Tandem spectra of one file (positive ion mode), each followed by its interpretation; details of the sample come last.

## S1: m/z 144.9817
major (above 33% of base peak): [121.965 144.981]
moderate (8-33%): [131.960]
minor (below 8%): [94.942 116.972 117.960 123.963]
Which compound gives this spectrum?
Likely inorganic or metal-containing ion. Eluted at 11.3 min.

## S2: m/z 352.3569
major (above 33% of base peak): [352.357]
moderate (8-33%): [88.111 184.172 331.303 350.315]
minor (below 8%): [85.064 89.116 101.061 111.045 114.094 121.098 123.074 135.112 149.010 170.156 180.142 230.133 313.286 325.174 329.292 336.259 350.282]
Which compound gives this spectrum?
Best ion formula, uncertain: C23H46NO+. Eluted at 11.4 min.

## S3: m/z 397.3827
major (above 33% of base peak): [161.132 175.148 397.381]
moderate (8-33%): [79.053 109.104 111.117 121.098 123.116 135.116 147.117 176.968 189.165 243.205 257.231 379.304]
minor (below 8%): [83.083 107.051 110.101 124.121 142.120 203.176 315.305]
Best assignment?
Composition C29H49+; not identified further. Eluted at 11.3 min.

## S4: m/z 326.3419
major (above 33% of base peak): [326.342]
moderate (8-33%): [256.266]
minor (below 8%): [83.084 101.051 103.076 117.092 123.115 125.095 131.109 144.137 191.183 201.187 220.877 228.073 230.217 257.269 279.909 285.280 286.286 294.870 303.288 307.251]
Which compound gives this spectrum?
Best ion formula, uncertain: C21H44NO+. This scan alone may not settle the call. Eluted at 11.2 min.

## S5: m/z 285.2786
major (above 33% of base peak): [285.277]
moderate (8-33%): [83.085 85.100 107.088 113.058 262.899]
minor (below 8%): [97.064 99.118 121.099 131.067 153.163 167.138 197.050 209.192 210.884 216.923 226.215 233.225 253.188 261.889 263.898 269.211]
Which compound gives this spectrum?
Likely formula C18H36O2 ([M+H]+, ion C18H37O2+). Eluted at 11.3 min.

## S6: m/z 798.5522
major (above 33% of base peak): [538.518 [C34H68NO3+] 539.523]
moderate (8-33%): [184.073 [C5H15NO4P+] 326.302 520.515 540.532 [C34H70NO3+] 798.544 [precursor]]
minor (below 8%): [123.119 266.285 284.295 308.296 309.298 327.311 368.319 390.221 448.287 536.498 636.502 [C34H70NO9+] 780.552 795.600 795.670 796.529]
Annotation?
Probably PI-Cer 34:0;O3, C40H80NO12P, as [M+H]+. Eluted at 11.2 min.

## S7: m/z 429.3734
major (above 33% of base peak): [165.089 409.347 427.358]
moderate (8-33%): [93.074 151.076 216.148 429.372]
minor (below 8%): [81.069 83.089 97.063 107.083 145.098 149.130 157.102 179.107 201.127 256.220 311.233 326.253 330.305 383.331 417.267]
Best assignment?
Best ion formula, uncertain: C29H49O2+. This scan alone may not settle the call. Eluted at 11.2 min.

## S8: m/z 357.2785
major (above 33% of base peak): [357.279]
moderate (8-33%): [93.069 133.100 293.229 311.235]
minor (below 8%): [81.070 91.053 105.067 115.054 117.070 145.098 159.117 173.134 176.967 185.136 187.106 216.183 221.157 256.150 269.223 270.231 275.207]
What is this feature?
Best ion formula, uncertain: C24H37O2+. Eluted at 11.3 min.

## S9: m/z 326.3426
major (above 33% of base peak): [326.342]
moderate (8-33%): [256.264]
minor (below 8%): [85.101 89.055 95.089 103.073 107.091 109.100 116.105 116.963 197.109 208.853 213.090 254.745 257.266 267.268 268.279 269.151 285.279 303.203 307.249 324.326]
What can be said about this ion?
Best ion formula, uncertain: C21H44NO+. This scan alone may not settle the call. Eluted at 11.2 min.

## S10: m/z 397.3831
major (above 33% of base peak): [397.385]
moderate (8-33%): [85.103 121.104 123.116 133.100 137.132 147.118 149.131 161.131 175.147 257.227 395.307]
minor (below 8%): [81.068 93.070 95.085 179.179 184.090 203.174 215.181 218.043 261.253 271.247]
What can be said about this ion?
By mass alone: 137.132 C10H17+, 123.116 C9H15+. Formula: undetermined. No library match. Eluted at 11.3 min.

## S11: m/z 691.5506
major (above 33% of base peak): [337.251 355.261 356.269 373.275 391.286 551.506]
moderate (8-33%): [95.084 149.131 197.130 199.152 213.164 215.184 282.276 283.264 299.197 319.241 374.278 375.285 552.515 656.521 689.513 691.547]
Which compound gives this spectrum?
Formula: undetermined. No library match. Eluted at 11.4 min.

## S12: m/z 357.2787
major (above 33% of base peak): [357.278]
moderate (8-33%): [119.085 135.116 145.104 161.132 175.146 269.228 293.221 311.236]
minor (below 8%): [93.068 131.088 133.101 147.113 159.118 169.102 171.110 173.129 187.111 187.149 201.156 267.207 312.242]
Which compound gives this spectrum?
Composition C24H37O2+; not identified further. Eluted at 11.3 min.

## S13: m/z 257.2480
major (above 33% of base peak): [229.215 [C14H29O2+ loss of C2H4] 257.248 [precursor]]
moderate (8-33%): [230.225 247.226 248.227]
minor (below 8%): [83.088 85.099 89.058 97.105 103.064 103.076 123.115 125.096 [C8H13O+] 133.087 135.115 137.132 [C10H17+] 195.068 197.130 210.141 238.200]
Best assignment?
Tentatively Ethyl myristate, CCCCCCCCCCCCCC(=O)OCC or a related isomer (C16H32O2, [M+H]+). Likely class: Fatty Acyls. This scan alone may not settle the call. Eluted at 11.4 min.
Structure candidates for C16H32O2 [M+H]+, most likely first: 0.55 Ethyl myristate, CCCCCCCCCCCCCC(=O)OCC; 0.45 other

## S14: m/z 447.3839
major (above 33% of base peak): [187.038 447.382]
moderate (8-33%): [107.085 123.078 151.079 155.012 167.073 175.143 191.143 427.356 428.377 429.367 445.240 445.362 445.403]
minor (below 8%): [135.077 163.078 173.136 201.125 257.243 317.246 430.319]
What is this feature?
Best ion formula, uncertain: C29H51O3+. Eluted at 11.5 min.

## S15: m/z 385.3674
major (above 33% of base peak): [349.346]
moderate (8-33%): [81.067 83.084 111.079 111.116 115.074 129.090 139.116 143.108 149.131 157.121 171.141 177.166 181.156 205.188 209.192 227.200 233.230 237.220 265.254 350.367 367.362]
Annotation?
Best ion formula, uncertain: C24H49O3+. Eluted at 11.2 min.

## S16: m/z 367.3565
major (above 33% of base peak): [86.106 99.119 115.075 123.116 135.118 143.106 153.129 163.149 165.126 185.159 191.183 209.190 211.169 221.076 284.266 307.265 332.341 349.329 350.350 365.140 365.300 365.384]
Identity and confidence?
Best ion formula, uncertain: C24H47O2+. Eluted at 11.2 min.

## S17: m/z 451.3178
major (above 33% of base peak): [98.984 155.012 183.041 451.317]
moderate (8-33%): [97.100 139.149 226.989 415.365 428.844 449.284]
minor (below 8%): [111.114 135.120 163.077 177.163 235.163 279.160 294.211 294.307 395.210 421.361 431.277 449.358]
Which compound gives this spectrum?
Formula candidates: C23H48O6P+ (47% of fragment height). The first would be C23H47O6P as [M+H]+. Assuming C23H48O6P+: peaks explained: 183.041 C5H12O5P+, 177.163 C13H21+, 98.984 H4O4P+, 97.100 C7H13+. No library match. Eluted at 11.4 min.

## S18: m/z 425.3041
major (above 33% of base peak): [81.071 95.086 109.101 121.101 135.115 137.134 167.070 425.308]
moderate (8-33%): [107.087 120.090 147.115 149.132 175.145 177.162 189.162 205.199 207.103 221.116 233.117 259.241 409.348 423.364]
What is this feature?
By mass alone: 167.070 C9H11O3+, 149.132 C11H17+, 109.101 C8H13+. Formula: undetermined. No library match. Eluted at 11.2 min.

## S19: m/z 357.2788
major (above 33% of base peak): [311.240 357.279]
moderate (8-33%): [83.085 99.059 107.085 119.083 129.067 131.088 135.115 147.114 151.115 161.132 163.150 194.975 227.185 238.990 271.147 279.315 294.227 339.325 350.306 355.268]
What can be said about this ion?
Best ion formula, uncertain: C24H37O2+. This scan alone may not settle the call. Some main peaks are unassigned, so the spectrum may be mixed. Eluted at 11.3 min.

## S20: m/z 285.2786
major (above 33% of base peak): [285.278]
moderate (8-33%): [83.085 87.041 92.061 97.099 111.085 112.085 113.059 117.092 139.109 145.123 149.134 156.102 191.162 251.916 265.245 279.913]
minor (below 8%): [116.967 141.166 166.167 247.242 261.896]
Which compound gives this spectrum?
Best ion formula, uncertain: C18H37O2+. Eluted at 11.2 min.

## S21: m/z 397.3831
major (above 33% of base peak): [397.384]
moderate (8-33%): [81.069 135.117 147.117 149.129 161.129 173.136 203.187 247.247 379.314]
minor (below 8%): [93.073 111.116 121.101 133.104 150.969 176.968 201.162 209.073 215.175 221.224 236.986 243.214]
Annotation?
By mass alone: 121.101 C9H13+, 111.116 C8H15+. Formula: undetermined. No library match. Eluted at 11.4 min.

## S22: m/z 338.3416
major (above 33% of base peak): [338.341 [precursor]]
moderate (8-33%): [321.315 [C22H41O+ loss of NH3]]
minor (below 8%): [81.072 83.085 [C6H11+] 85.102 [C6H13+] 97.101 [C7H13+] 100.077 109.099 111.116 [C8H15+] 121.100 123.116 [C9H15+] 125.097 125.133 128.108 135.115 142.122 [C8H16NO+] 149.133 156.138 [C9H18NO+] 170.152 [C10H20NO+] 184.167 303.306 322.316]
Identity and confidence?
Probably FA 22:1 amide, C22H43NO, as [M+H]+. Eluted at 11.5 min.

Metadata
Species: Mus musculus
Acquired on: maXis
Study: CalTech murine model autism study
Accession: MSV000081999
